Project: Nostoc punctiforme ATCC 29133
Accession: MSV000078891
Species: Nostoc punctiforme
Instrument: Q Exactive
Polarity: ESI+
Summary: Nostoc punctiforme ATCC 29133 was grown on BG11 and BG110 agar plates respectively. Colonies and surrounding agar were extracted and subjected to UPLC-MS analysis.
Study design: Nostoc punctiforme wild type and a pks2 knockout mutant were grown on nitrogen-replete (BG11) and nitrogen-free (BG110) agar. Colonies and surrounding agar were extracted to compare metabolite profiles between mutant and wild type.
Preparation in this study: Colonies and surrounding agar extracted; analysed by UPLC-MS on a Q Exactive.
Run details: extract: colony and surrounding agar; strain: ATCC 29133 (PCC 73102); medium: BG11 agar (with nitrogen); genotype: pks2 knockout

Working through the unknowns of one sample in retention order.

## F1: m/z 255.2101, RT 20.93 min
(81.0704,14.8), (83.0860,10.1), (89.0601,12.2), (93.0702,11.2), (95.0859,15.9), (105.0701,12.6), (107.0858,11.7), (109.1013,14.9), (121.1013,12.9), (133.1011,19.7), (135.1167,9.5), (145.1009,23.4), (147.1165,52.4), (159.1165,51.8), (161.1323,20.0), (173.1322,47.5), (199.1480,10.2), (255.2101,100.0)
Fragments with one fitting formula: 135.1167 C10H15+, 133.1011 C10H13+, 121.1013 C9H13+, 109.1013 C8H13+, 107.0858 C8H11+, 105.0701 C8H9+, 95.0859 C7H11+, 93.0702 C7H9+, 83.0860 C6H11+, 81.0704 C6H9+.

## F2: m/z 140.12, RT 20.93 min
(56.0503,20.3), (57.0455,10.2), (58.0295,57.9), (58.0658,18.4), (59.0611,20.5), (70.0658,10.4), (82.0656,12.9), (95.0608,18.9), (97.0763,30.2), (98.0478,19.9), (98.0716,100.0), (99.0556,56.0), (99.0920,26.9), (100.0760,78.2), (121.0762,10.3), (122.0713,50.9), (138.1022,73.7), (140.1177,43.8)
Fragments with one fitting formula: 99.0920 C5H11N2+, 98.0716 C4H8N3+, 97.0763 C5H9N2+, 95.0608 C5H7N2+, 82.0656 C5H8N+, 70.0658 C4H8N+, 59.0611 C2H7N2+, 58.0658 C3H8N+.

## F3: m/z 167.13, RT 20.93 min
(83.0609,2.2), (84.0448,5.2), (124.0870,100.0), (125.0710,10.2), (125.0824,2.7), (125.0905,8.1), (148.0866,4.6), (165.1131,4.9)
Fragments with one fitting formula: 124.0870 C6H10N3+.

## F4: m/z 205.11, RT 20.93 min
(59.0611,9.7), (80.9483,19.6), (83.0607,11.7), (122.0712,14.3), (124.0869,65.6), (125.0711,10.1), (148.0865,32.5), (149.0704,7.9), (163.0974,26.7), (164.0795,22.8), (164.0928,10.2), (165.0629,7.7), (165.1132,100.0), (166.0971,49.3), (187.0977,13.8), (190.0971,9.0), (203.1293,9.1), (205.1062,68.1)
Fragments with one fitting formula: 125.0711 C6H9N2O+, 124.0869 C6H10N3+, 122.0712 C6H8N3+, 83.0607 C4H7N2+.

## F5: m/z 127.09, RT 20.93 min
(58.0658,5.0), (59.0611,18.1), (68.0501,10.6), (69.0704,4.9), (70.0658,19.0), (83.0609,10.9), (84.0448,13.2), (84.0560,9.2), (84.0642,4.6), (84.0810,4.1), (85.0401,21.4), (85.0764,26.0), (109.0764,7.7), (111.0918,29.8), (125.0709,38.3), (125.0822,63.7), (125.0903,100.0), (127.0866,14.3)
No annotation.

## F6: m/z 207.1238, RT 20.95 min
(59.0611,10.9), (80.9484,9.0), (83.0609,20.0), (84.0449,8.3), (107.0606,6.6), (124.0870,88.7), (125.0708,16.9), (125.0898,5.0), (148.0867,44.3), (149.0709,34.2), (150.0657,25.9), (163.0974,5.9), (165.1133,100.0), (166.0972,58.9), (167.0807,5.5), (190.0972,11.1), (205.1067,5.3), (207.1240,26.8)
Fragments with one fitting formula: 163.0974 C7H15O4+, 149.0709 C8H9N2O+, 125.0708 C6H9N2O+, 124.0870 C6H10N3+, 107.0606 C6H7N2+, 84.0449 C4H6NO+, 83.0609 C4H7N2+, 59.0611 C2H7N2+.

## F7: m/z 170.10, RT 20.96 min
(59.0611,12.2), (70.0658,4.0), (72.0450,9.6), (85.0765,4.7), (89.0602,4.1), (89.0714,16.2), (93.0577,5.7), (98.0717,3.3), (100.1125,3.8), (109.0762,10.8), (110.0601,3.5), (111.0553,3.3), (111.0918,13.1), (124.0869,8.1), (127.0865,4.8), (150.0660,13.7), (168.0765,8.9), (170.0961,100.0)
Fragments with one fitting formula: 89.0714 C3H9N2O+, 70.0658 C4H8N+, 59.0611 C2H7N2+. Possible markers: 70.0658 (proline immonium).

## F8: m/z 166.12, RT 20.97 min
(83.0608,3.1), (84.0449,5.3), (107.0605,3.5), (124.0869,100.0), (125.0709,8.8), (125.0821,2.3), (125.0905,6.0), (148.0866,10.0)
Fragments with one fitting formula: 124.0869 C6H10N3+.

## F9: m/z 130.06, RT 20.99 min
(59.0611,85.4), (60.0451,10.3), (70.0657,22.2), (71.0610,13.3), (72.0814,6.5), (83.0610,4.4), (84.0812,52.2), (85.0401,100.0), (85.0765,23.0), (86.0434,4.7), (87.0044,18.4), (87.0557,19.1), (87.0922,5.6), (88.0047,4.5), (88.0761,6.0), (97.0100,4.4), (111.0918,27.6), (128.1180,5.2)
Fragments with one fitting formula: 87.0557 C3H7N2O+, 85.0401 C3H5N2O+, 71.0610 C3H7N2+, 60.0451 C2H6NO+, 59.0611 C2H7N2+.

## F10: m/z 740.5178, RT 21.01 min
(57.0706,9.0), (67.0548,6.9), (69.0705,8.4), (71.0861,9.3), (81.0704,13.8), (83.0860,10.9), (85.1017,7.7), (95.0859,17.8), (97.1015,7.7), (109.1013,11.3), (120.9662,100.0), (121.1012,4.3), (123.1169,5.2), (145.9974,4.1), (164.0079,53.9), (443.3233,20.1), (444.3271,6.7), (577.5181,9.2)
Fragments with one fitting formula: 123.1169 C9H15+, 109.1013 C8H13+, 97.1015 C7H13+, 95.0859 C7H11+, 85.1017 C6H13+, 83.0860 C6H11+, 81.0704 C6H9+, 71.0861 C5H11+, 69.0705 C5H9+, 67.0548 C5H7+, 57.0706 C4H9+.

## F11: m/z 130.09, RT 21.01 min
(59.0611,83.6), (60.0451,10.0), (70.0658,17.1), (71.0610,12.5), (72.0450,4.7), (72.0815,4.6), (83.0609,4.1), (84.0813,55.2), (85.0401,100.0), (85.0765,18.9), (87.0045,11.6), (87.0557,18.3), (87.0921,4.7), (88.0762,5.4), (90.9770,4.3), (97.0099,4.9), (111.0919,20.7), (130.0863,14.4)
No annotation.

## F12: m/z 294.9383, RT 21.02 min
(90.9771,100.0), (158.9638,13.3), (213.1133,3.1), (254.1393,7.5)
Likely inorganic or metal-containing ion. Confidence 0.80.

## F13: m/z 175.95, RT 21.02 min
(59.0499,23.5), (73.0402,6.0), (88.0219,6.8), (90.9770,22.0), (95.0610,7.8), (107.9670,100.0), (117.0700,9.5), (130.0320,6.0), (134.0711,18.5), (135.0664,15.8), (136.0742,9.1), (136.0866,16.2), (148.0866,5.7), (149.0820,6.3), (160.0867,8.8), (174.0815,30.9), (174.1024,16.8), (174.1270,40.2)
Unassigned.

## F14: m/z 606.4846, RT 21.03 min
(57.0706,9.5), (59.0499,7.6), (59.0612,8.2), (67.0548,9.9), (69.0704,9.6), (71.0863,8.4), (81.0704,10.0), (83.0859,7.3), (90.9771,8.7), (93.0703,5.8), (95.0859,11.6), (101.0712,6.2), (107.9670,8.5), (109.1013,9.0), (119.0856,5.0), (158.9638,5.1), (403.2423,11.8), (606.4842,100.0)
Fragments with one fitting formula: 119.0856 C9H11+, 109.1013 C8H13+, 101.0712 C4H9N2O+, 95.0859 C7H11+, 93.0703 C7H9+, 83.0859 C6H11+, 81.0704 C6H9+, 69.0704 C5H9+, 67.0548 C5H7+, 59.0499 C3H7O+, 57.0706 C4H9+.

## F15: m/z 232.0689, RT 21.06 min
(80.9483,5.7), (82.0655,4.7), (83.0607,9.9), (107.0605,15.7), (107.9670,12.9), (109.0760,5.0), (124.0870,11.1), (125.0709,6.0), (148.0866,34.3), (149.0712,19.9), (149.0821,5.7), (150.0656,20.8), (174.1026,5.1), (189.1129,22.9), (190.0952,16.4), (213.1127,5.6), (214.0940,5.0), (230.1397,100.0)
Fragments with one fitting formula: 125.0709 C6H9N2O+, 124.0870 C6H10N3+, 107.0605 C6H7N2+, 83.0607 C4H7N2+.

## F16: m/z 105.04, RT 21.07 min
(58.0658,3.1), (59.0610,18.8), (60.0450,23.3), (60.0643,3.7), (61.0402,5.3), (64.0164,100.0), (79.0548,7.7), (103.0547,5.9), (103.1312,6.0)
No confident match or formula.

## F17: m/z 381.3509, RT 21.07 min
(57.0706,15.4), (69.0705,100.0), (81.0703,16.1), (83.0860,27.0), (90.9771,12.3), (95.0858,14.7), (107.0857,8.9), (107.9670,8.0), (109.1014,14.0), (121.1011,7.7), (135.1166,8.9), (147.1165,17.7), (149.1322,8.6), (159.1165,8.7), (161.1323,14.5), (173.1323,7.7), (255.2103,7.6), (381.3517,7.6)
Fragments with one fitting formula: 121.1011 C9H13+, 109.1014 C8H13+, 107.0857 C8H11+, 95.0858 C7H11+, 83.0860 C6H11+, 81.0703 C6H9+, 69.0705 C5H9+.

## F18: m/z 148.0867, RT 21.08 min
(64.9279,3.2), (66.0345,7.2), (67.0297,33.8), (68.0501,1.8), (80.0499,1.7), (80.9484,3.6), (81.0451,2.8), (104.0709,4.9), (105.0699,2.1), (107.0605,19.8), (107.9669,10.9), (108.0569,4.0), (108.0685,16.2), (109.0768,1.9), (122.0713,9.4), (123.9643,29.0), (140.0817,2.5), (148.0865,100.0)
Fragments with one fitting formula: 122.0713 C6H8N3+, 109.0768 C6H9N2+, 107.0605 C6H7N2+, 105.0699 C8H9+, 81.0451 C4H5N2+, 68.0501 C4H6N+, 67.0297 C3H3N2+, 66.0345 C4H4N+.

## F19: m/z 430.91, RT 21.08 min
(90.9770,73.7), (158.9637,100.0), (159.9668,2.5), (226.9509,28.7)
Likely inorganic or metal-containing ion. Confidence 0.80.

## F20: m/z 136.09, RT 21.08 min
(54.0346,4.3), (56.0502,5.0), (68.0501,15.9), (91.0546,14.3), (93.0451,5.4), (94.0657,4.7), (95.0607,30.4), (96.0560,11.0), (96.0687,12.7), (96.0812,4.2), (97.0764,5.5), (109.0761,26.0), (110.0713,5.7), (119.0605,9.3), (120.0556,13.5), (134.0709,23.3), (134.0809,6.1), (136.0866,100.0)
Fragments with one fitting formula: 91.0546 C7H7+. Possible markers: 91.0546 (benzyl or tropylium).

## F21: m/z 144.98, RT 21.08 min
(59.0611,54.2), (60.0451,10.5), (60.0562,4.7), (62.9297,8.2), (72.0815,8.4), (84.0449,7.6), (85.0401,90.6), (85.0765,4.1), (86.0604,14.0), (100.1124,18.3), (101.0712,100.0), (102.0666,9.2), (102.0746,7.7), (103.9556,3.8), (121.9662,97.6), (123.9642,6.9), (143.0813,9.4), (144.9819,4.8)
Not annotated.

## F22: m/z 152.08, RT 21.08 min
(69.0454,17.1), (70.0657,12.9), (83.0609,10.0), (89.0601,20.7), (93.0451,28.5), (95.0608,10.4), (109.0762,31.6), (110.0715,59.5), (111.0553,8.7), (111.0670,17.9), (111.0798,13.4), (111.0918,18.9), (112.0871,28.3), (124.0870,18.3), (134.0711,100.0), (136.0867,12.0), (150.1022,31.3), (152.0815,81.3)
Fragments with one fitting formula: 124.0870 C6H10N3+, 112.0871 C5H10N3+, 111.0670 C4H7N4+, 111.0553 C5H7N2O+, 110.0715 C5H8N3+, 89.0601 C4H9O2+, 83.0609 C4H7N2+, 70.0657 C4H8N+, 69.0454 C3H5N2+. Possible markers: 110.0715 (histidine immonium), 89.0601 (polyethylene glycol unit).

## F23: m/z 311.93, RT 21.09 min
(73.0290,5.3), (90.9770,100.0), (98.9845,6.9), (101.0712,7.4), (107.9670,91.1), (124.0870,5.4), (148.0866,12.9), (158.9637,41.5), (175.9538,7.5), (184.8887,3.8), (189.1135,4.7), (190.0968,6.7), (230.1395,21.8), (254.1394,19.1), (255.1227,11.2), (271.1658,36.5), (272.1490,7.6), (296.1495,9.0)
Fragments with one fitting formula: 101.0712 C4H9N2O+, 73.0290 C3H5O2+.

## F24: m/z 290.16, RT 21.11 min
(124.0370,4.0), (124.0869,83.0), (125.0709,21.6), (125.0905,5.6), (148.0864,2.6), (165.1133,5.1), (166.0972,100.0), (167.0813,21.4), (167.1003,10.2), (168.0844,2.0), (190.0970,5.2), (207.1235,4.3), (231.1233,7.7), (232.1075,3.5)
Fragments with one fitting formula: 125.0709 C6H9N2O+, 124.0869 C6H10N3+.

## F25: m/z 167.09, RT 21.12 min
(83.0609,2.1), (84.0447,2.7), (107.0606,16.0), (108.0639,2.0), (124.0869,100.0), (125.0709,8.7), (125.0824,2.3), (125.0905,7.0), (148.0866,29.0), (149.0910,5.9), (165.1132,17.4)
No confident match or formula.
